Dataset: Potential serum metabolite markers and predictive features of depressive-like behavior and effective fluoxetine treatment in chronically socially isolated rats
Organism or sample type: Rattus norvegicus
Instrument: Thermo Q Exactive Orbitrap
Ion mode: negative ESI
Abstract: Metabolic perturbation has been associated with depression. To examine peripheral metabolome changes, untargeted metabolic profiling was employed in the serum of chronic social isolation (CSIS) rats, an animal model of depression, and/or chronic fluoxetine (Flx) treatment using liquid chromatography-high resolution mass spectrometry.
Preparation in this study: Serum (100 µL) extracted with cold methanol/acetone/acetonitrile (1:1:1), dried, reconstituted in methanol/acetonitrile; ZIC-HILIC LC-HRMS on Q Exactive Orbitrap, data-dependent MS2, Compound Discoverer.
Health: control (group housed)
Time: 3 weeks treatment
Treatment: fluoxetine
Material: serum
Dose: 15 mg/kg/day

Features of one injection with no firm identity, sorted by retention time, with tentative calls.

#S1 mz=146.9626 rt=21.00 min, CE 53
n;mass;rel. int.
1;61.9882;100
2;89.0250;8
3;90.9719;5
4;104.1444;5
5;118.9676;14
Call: Formula: undetermined. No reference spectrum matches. The spectrum may be mixed.

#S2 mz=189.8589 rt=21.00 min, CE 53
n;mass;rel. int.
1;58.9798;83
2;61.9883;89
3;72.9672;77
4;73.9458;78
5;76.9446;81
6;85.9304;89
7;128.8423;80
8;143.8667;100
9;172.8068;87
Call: Reads as inorganic or metal-containing ion.

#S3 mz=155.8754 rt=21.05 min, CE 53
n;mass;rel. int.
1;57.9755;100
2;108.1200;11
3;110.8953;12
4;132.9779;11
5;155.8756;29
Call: Reads as inorganic or metal-containing ion.

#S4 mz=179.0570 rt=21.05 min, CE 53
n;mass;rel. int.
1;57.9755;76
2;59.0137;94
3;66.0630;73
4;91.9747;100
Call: Ion formula probably C7H7N4O2-. Another ion of the same compound would help confirm this. Much of the strong signal is not assigned to this ion. The spectrum may be mixed.

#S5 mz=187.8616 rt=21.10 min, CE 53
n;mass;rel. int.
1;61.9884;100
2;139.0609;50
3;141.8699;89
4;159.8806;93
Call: Reads as inorganic or metal-containing ion. This scan alone may not settle the call.

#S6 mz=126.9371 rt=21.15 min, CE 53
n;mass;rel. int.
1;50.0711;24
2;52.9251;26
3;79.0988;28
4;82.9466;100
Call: Reads as inorganic or metal-containing ion. This scan alone may not settle the call.

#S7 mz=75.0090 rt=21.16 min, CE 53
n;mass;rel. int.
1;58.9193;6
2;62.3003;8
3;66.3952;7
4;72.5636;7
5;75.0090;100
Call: Ion formula probably C2H3O3-. This scan alone may not settle the call.

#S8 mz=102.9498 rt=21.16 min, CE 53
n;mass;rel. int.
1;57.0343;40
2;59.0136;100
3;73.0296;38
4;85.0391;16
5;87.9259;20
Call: Formula: undetermined. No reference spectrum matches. The spectrum may be mixed.

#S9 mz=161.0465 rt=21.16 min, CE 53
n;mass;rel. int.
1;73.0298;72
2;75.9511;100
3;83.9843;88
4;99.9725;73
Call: Ion formula probably C7H5N4O-. This scan alone may not settle the call. The spectrum may be mixed.

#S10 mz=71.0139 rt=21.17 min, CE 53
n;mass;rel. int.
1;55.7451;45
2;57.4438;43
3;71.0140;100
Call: Ion formula probably C3H3O2-. Another ion of the same compound would help confirm this.

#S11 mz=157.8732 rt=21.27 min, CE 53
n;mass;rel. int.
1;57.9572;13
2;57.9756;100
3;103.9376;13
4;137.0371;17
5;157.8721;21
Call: Reads as inorganic or metal-containing ion.

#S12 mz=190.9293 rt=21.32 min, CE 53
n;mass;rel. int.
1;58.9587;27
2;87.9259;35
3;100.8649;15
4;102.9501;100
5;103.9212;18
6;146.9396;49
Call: Reads as inorganic or metal-containing ion.

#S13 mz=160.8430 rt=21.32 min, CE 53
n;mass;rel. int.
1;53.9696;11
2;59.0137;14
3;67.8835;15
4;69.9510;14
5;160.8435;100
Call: Reads as inorganic or metal-containing ion.

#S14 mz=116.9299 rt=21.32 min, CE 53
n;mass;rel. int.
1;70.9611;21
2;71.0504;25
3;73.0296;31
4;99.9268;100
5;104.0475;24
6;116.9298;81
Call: Formula: undetermined. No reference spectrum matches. The spectrum may be mixed.

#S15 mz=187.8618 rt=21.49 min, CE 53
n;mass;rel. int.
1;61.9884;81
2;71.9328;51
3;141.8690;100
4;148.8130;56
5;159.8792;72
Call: Reads as inorganic or metal-containing ion.

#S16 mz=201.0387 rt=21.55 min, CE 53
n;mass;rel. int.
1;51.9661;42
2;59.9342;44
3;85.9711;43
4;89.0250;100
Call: Reads as inorganic or metal-containing ion.

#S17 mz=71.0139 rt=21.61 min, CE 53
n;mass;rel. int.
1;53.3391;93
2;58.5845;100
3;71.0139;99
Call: Ion formula probably C3H3O2-. Another ion of the same compound would help confirm this. Much of the strong signal is not assigned to this ion.

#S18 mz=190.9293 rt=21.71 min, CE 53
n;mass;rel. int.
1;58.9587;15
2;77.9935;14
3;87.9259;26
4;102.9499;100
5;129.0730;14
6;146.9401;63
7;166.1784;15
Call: Reads as inorganic or metal-containing ion.

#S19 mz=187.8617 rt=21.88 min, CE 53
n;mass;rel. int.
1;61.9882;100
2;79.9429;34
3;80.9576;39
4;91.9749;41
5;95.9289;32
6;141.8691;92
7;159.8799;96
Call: Reads as inorganic or metal-containing ion. This scan alone may not settle the call.

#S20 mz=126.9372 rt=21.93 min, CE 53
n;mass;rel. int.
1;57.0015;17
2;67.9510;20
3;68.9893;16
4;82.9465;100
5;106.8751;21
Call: Reads as inorganic or metal-containing ion.

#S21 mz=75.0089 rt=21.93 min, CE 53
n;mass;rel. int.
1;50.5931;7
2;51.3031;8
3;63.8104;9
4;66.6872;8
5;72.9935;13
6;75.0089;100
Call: The ion is C2H3O3-. This scan alone may not settle the call.

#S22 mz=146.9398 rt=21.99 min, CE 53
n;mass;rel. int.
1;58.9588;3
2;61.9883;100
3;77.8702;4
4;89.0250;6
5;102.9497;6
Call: Reads as inorganic or metal-containing ion. This scan alone may not settle the call. The spectrum may be mixed.

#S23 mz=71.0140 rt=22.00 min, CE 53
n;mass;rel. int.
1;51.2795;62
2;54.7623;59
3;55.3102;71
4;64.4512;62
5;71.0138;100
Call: Ion formula probably C3H3O2-. Another ion of the same compound would help confirm this. Much of the strong signal is not assigned to this ion.

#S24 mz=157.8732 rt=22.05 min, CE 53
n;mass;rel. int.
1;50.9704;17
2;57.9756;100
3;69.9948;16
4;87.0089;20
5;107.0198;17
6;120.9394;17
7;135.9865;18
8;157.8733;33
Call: Reads as inorganic or metal-containing ion.

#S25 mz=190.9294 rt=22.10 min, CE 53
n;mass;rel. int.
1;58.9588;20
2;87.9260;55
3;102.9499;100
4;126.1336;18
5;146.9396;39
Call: Reads as inorganic or metal-containing ion.

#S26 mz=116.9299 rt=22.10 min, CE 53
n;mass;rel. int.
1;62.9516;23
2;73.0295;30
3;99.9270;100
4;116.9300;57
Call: Reads as inorganic or metal-containing ion. The spectrum may be mixed.

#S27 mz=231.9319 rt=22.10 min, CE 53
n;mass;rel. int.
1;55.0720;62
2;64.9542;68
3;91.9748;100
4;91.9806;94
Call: Reads as inorganic or metal-containing ion.

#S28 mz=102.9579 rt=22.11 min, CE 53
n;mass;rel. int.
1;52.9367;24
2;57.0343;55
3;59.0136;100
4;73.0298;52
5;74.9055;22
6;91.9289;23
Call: Formula: undetermined. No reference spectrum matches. The spectrum may be mixed.

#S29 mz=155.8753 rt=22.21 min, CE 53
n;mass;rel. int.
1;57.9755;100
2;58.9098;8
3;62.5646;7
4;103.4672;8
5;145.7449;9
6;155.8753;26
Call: Reads as inorganic or metal-containing ion. This scan alone may not settle the call.
